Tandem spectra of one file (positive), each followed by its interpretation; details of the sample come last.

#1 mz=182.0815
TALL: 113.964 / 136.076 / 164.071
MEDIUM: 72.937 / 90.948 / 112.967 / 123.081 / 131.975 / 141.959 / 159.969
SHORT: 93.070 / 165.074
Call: Tentative composition C9H12NO3+. Much of the strong signal is not assigned to this ion. Retention time: 3.1 min.

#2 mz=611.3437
TALL: 345.181 [C19H25N2O4+]
MEDIUM: 55.055 [C4H7+] / 70.066 [C4H8N+] / 83.086 [C6H11+] / 89.060 / 98.060 [C5H8NO+] / 124.076 [C7H10NO+] / 126.092 [C7H12NO+] / 133.086 / 142.086 [C7H12NO2+] / 152.071 [C8H10NO2+] / 166.087 [C9H12NO2+] / 180.102 [C10H14NO2+] / 182.082 [C9H12NO3+] / 184.074 [C9H12O4+•] / 344.172 [C16H26NO7+] / 346.185 / 470.265 [C26H36N3O5+] / 486.259 [C26H36N3O6+] / 611.345 [C33H47N4O7+ (precursor)]
SHORT: 499.735
Call: Ion C33H47N4O7+, likely [M+H]+ of C33H46N4O7; structure open. Class: Tetrapyrroles and derivatives. Retention time: 3.2 min.
Chance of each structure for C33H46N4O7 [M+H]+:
CCC1C(C=C2NC(Cc3[nH]c(CC4NC(=O)C(C(C)O)=C4C)c(C)c3CCC(=O)O)=C(CCC(=O)O)C2C)NC(=O)C1C 0.09
CCC1C(CC2=NC(Cc3[nH]c(CC4NC(=O)C(CCO)=C4C)c(C)c3CCC(=O)O)C(CCC(=O)O)=C2C)NC(=O)C1C (in silico) 0.07
CCC1=C(C)C(Cc2[nH]c(Cc3[nH]c(CC4NC(=O)C(C)C4CCO)c(C)c3CCC(=O)O)c(CCC(=O)O)c2C)NC1=O (in silico) 0.04
other 0.80

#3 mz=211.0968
TALL: 105.034 [C7H5O+] / 149.060 [C9H9O2+ (C2H6O2 lost)]
MEDIUM: 106.037 / 150.063
Call: Tentatively 2-(2-Hydroxyethoxy)ethyl benzoate, O=C(OCCOCCO)c1ccccc1 or a related isomer (C11H14O4, [M+H]+). Retention time: 3.2 min.
Chance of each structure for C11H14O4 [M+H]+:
2-(2-Hydroxyethoxy)ethyl benzoate, O=C(OCCOCCO)c1ccccc1 0.44
other 0.56

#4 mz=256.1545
TALL: 74.097 / 83.049 [C5H7O+] / 95.086 [C7H11+] / 123.081 [C8H11O+] / 141.091 [C8H13O2+] / 149.060 / 179.107 [C11H15O2+ (C2H7NO2 lost)] / 183.102 [C10H15O3+ (C3H7NO lost)] / 221.117 [C13H17O3+ (H2O + NH3 lost)]
MEDIUM: 81.070 [C6H9+] / 86.060 / 93.070 [C7H9+] / 99.044 [C5H7O2+] / 101.060 [C5H9O2+] / 105.034 [C7H5O+] / 107.086 [C8H11+] / 109.065 [C7H9O+] / 109.102 [C8H13+] / 111.081 [C7H11O+] / 113.096 [C7H13O+] / 119.086 [C9H11+] / 121.102 [C9H13+] / 125.097 [C8H13O+] / 133.102 [C10H13+] / 181.123 [C11H17O2+ (C2H5NO2 lost)] / 203.108 [C13H15O2+ (2 H2O + NH3 lost)] / 238.144 [C13H20NO3+ (H2O lost)] / 239.128 [C13H19O4+ (NH3 lost)]
Call: Composition C13H22NO4+; not identified further. Retention time: 3.2 min.

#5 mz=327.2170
TALL: 59.050 [C3H7O+] / 99.044 [C5H7O2+] / 125.096 [C8H13O+]
MEDIUM: 71.049 [C4H7O+] / 81.070 [C6H9+] / 85.065 [C5H9O+] / 93.070 [C7H9+] / 95.086 [C7H11+] / 101.060 [C5H9O2+] / 105.070 [C8H9+] / 107.086 [C8H11+] / 109.065 [C7H9O+] / 109.101 [C8H13+] / 121.102 [C9H13+] / 123.081 [C8H11O+] / 137.096 [C9H13O+] / 139.076 [C8H11O2+] / 143.107 [C8H15O2+] / 149.096 [C10H13O+] / 153.091 [C9H13O2+] / 163.112 [C11H15O+] / 167.107 [C10H15O2+] / 183.102 [C10H15O3+] / 195.102 [C11H15O3+] / 209.154 [C13H21O2+] / 281.175 [C16H25O4+ (C2H6O lost)] / 291.195 [C18H27O3+ (2 H2O lost)] / 293.175 [C17H25O4+ (CH6O lost)]
Call: Ion C18H31O5+, likely [M+H]+ of C18H30O5; structure open. Retention time: 3.2 min.

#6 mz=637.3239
TALL: 343.165 [C19H23N2O4+] / 344.173 [C19H24N2O4+•]
MEDIUM: 89.060 / 345.177
SHORT: 271.144 [C16H19N2O2+]
Call: Ion C34H45N4O8+, likely [2M+H]+ of C17H22N2O4; structure open. This ion alone may not settle the call. Retention time: 3.2 min.

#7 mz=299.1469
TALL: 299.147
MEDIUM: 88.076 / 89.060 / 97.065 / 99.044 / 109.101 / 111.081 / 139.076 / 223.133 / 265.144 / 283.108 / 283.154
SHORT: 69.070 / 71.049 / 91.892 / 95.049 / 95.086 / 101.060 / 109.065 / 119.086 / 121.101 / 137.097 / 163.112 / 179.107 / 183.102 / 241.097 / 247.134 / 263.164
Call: Small ions: 137.097 C9H13O+, 121.101 C9H13+, 119.086 C9H11+, 111.081 C7H11O+, 109.101 C8H13+, 109.065 C7H9O+, 101.060 C5H9O2+, 99.044 C5H7O2+, 97.065 C6H9O+, 95.086 C7H11+, 95.049 C6H7O+, 89.060 C4H9O2+, 88.076 C4H10NO+, 71.049 C4H7O+, 69.070 C5H9+. No confident formula. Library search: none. Retention time: 3.3 min.

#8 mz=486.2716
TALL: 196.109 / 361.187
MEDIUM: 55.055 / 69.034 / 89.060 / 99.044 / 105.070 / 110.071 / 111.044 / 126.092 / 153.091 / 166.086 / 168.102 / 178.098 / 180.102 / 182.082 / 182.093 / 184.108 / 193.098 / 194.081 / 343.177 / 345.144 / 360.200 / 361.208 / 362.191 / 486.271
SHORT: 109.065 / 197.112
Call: Small ions: 126.092 C7H12NO+, 111.044 C6H7O2+, 110.071 C5H8N3+, 105.070 C8H9+, 89.060 C4H9O2+, 69.034 C4H5O+, 55.055 C4H7+. No confident formula. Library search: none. Retention time: 3.3 min.

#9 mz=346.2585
TALL: 59.050 [C3H7O+] / 60.045 / 71.049 [C4H7O+] / 81.070 [C6H9+] / 99.044 [C5H7O2+] / 107.086 [C8H11+] / 123.081 [C8H11O+] / 125.060 [C7H9O2+] / 125.096 [C8H13O+] / 127.076 [C7H11O2+] / 127.112 [C8H15O+] / 143.107 [C8H15O2+] / 149.060 [C9H9O2+] / 151.039 [C8H7O3+] / 153.091 [C9H13O2+] / 155.107 [C9H15O2+] / 189.128 [C13H17O+] / 193.159 / 196.073 / 211.170 [C13H23O2+] / 275.201 [C18H27O2+ (H9NO3 lost)] / 293.175 / 293.211 [C18H29O3+ (2 H2O + NH3 lost)] / 295.097 / 311.185 / 311.222 [C18H31O4+ (H2O + NH3 lost)]
MEDIUM: 133.102 [C10H13+] / 178.063
Call: Tentative composition C18H36NO5+. Retention time: 3.3 min.

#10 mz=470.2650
TALL: 345.181 [C19H25N2O4+] / 470.265 [C26H36N3O5+ (precursor)]
MEDIUM: 55.055 [C4H7+] / 83.086 [C6H11+] / 126.092 [C7H12NO+] / 166.087 [C9H12NO2+] / 180.102 [C10H14NO2+] / 285.160 [C17H21N2O2+] / 346.184
SHORT: 178.087 [C10H12NO2+]
Call: Tentative composition C26H36N3O5+. Possibly formed in the source. Retention time: 3.3 min.

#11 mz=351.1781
TALL: 235.094 [C11H16NaO4+] / 351.179 [C17H28NaO6+ (precursor)]
MEDIUM: 99.044 [C5H7O2+] / 101.060 [C5H9O2+] / 109.065 [C7H9O+] / 123.081 [C8H11O+] / 125.096 [C8H13O+] / 166.086 / 189.113 [C9H17O4+] / 236.098 / 251.125 [C12H20NaO4+] / 277.105 [C13H18NaO5+ (C4H10O lost)] / 293.136 [C14H22NaO5+ (C3H6O lost)] / 323.196 / 333.204
SHORT: 81.070 [C6H9+] / 85.065 [C5H9O+] / 95.086 [C7H11+] / 107.086 [C8H11+] / 121.102 [C9H13+] / 141.091 [C8H13O2+]
Call: Ion C17H28NaO6+, likely [M+Na]+ of C17H28O6; structure open. Retention time: 3.3 min.

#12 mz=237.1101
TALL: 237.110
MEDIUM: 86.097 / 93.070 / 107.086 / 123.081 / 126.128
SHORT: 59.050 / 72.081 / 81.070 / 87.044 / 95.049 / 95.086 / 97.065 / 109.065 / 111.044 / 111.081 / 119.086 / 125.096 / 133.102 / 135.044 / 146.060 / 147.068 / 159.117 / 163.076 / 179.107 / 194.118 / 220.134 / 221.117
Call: Small ions: 125.096 C8H13O+, 123.081 C8H11O+, 111.081 C7H11O+, 111.044 C6H7O2+, 109.065 C7H9O+, 107.086 C8H11+, 97.065 C6H9O+, 95.086 C7H11+, 95.049 C6H7O+, 93.070 C7H9+, 87.044 C4H7O2+, 86.097 C5H12N+, 81.070 C6H9+, 72.081 C4H10N+, 59.050 C3H7O+. No confident formula. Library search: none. Retention time: 3.3 min.

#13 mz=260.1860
TALL: 111.044 [C6H7O2+] / 163.112 [C11H15O+ (C2H11NO3 lost)] / 181.123 [C11H17O2+ (C2H9NO2 lost)] / 191.107 / 207.139 [C13H19O2+ (2 H2O + NH3 lost)] / 209.118 / 216.102 / 225.149 [C13H21O3+ (H2O + NH3 lost)] / 227.128
MEDIUM: 95.086 [C7H11+] / 97.065 [C6H9O+] / 97.101 [C7H13+] / 101.060 [C5H9O2+] / 107.086 [C8H11+] / 109.101 [C8H13+] / 111.081 [C7H11O+] / 123.081 [C8H11O+] / 125.060 [C7H9O2+] / 127.076 [C7H11O2+] / 136.076 / 137.097 [C9H13O+] / 139.076 [C8H11O2+] / 143.107 [C8H15O2+] / 179.143 [C12H19O+ (CH7NO3 lost)] / 183.102 [C10H15O3+ (C3H11NO lost)] / 226.152 / 243.160 [C13H23O4+ (NH3 lost)] / 244.155 [C12H22NO4+ (CH4 lost)]
Call: Composition C13H26NO4+; not identified further. Retention time: 3.3 min.

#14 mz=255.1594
TALL: 149.060 / 169.086 [C9H13O3+ (C5H10O lost)]
MEDIUM: 95.086 [C7H11+] / 105.034 [C7H5O+] / 123.081 [C8H11O+] / 141.091 [C8H13O2+] / 150.063 / 151.076 [C9H11O2+] / 170.090 / 209.154 [C13H21O2+ (CH2O2 lost)] / 224.038 / 255.159 [C14H23O4+ (precursor)]
SHORT: 111.044 [C6H7O2+] / 111.081 [C7H11O+]
Call: Ion C14H23O4+, likely [M+H]+ of C14H22O4; structure open. Retention time: 3.3 min.

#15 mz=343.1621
TALL: 343.163 [C17H24N2NaO4+ (precursor)]
MEDIUM: 59.050 [C3H7O+] / 81.070 [C6H9+] / 89.060 / 93.070 [C7H9+] / 95.049 [C6H7O+] / 95.086 [C7H11+] / 99.044 [C5H7O2+] / 105.034 [C7H5O+] / 105.070 [C8H9+] / 107.086 [C8H11+] / 109.065 [C7H9O+] / 123.044 [C7H7O2+] / 123.080 [C8H11O+] / 125.096 [C8H13O+] / 127.076 [C7H11O2+] / 135.081 [C9H11O+] / 136.040 [C7H6NO2+] / 149.096 [C10H13O+] / 153.091 [C9H13O2+] / 163.076 [C10H11O2+] / 169.086 [C9H13O3+] / 183.102 [C10H15O3+] / 202.084 [C10H13NNaO2+] / 291.160 [C17H23O4+ (HN2Na lost)] / 291.195 / 309.170 / 327.180
Call: Tentative composition C17H24N2NaO4+. Retention time: 3.4 min.
Chance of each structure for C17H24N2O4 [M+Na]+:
COC(=O)C(Cc1ccccc1)NC(=O)C(CC(C)C)NC=O 0.18
other 0.82

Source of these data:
Organism: Homo sapiens
Mass spectrometer: Q Exactive
Study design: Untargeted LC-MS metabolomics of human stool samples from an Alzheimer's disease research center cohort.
Material: stool
Study: U19 Stanford ADRC Samples
